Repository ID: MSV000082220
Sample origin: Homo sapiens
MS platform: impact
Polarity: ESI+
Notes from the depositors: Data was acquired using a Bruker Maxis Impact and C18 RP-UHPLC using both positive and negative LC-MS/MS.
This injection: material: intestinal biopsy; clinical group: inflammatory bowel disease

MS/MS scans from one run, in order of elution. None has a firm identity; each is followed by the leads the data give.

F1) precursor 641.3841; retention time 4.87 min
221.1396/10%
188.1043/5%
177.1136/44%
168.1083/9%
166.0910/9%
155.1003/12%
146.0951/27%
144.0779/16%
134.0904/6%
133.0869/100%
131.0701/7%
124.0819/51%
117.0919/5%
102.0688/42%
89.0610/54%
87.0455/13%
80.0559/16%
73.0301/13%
Fragments with one fitting formula: 117.0919 C6H13O2+, 89.0610 C4H9O2+, 87.0455 C4H7O2+. Commonly read as 89.0610 (polyethylene glycol unit), though other structures fit.

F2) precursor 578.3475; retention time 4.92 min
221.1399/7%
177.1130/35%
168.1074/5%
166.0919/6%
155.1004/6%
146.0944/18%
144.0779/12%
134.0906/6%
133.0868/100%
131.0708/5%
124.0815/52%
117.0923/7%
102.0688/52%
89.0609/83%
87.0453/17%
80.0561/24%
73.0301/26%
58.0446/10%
Fragments with one fitting formula: 117.0923 C6H13O2+, 89.0609 C4H9O2+, 87.0453 C4H7O2+. Commonly read as 89.0609 (polyethylene glycol unit), though other structures fit.

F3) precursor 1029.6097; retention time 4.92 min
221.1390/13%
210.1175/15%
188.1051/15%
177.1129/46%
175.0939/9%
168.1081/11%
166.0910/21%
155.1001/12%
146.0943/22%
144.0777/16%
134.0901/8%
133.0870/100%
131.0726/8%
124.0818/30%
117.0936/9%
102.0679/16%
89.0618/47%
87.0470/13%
No confident match or formula.

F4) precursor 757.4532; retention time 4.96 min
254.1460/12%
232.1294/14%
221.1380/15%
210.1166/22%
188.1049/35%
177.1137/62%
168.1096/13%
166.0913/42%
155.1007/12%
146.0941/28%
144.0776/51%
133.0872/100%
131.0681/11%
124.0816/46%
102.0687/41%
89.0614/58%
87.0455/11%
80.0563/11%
No confident match or formula.

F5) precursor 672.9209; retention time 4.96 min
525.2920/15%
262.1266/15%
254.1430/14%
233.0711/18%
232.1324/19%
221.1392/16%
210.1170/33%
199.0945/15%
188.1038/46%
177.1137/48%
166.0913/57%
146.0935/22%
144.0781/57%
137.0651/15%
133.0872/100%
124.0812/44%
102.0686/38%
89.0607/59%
Fragments with one fitting formula: 146.0935 C5H12N3O2+, 89.0607 C4H9O2+. Commonly read as 89.0607 (polyethylene glycol unit), though other structures fit.

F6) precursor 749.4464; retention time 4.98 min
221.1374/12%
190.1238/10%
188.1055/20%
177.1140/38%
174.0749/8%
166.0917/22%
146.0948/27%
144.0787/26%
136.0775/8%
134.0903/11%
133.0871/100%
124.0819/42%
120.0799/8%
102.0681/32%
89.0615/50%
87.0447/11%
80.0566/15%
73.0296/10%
Fragments with one fitting formula: 136.0775 C8H10NO+, 87.0447 C4H7O2+, 73.0296 C3H5O2+.

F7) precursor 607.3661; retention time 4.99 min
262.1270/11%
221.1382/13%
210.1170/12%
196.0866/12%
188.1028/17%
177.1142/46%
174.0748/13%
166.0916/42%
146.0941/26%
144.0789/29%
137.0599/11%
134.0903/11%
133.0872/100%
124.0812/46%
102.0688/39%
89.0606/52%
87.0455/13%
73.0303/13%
Fragments with one fitting formula: 89.0606 C4H9O2+. Commonly read as 89.0606 (polyethylene glycol unit), though other structures fit.

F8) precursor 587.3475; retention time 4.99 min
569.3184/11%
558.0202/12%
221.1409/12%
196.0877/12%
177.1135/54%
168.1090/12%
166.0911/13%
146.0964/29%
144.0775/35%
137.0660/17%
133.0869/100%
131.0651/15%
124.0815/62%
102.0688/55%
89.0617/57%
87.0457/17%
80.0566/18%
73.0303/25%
No annotation.

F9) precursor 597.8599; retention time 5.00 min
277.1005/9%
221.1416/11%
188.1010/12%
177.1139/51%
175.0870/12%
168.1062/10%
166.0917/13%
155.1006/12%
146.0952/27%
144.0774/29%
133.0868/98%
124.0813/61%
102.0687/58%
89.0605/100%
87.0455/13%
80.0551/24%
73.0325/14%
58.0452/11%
Fragments with one fitting formula: 89.0605 C4H9O2+. Commonly read as 89.0605 (polyethylene glycol unit), though other structures fit.

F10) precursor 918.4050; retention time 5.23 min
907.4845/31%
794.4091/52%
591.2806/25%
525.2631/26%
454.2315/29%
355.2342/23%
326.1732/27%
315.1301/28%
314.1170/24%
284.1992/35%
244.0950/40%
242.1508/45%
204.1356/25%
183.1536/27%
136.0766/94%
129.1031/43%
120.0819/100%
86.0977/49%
Fragments with one fitting formula: 136.0766 C8H10NO+, 120.0819 C8H10N+, 86.0977 C5H12N+. Commonly read as 136.0766 (tyrosine immonium), 120.0819 (phenylalanine immonium), 86.0977 (leucine or isoleucine immonium), though other structures fit.

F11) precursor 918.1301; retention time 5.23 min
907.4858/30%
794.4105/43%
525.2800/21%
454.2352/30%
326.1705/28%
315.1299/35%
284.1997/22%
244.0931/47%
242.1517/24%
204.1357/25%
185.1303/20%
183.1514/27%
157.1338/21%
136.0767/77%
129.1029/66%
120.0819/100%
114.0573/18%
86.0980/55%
Fragments with one fitting formula: 136.0767 C8H10NO+, 120.0819 C8H10N+. Commonly read as 136.0767 (tyrosine immonium), 120.0819 (phenylalanine immonium), though other structures fit.

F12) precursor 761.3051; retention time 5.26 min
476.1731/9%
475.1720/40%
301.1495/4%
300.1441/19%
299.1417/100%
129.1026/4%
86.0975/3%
Fragments: 475.1720 C18H27N4O11+, 299.1417 C17H19N2O3+, 129.1026 C6H13N2O+. [M+H]+ of C39H44N4O12; a weak lead is Bilirubin glucuronide, C=CC1=C(C)C(=Cc2[nH]c(Cc3[nH]c(C=C4NC(=O)C(C)=C4C=C)c(C)c3CCC(=O)O)c(CCC(=O)OC3OC(C(=O)O)C(O)C(O)C3O)c2C)NC1=O or something close to it. Likely class: Tetrapyrroles and derivatives.
Candidates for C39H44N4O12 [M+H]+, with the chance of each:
- Bilirubin glucuronide, C=CC1=C(C)C(=Cc2[nH]c(Cc3[nH]c(C=C4NC(=O)C(C)=C4C=C)c(C)c3CCC(=O)O)c(CCC(=O)OC3OC(C(=O)O)C(O)C(O)C3O)c2C)NC1=O, p=23%
- mono(glucosyluronic acid)bilirubin, C=CC1=C(C)C(=Cc2[nH]c(Cc3[nH]c(C=C4NC(=O)C(C)=C4C=C)c(C)c3CCC(=O)OC3OC(C(=O)O)C(O)C(O)C3O)c(CCC(=O)O)c2C)NC1=O, p=21%
- C=CC1=C(C)C(=Cc2[nH]c(Cc3[nH]c(C=C4NC(=O)C(C)=C4C=C)c(C)c3CCC(=O)O)c(CCC(=O)OC3C(O)C(O)OC(C(=O)O)C3O)c2C)NC1=O, p=3%
- C=CC1=C(C)C(=Cc2[nH]c(Cc3[nH]c(C=C4NC(=O)C(C)=C4C=C)c(C)c3CCC(=O)O)c(CCC(=O)OC3C(O)OC(C(=O)O)C(O)C3O)c2C)NC1=O, p=3%
- none of these, p=50%

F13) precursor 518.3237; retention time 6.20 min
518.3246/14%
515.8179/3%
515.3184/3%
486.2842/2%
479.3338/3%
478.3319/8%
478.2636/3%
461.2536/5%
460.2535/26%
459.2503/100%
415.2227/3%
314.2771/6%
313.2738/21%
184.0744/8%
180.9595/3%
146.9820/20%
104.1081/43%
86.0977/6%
Mass differences fit C3H9N to 459.2503. A weak lead: LPC 16:0, C24H50NO7P, [M+Na]+. A better scan would help confirm this.

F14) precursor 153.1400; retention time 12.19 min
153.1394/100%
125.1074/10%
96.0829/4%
Best ion formula, uncertain: C9H17N2+. A better scan would help confirm this.
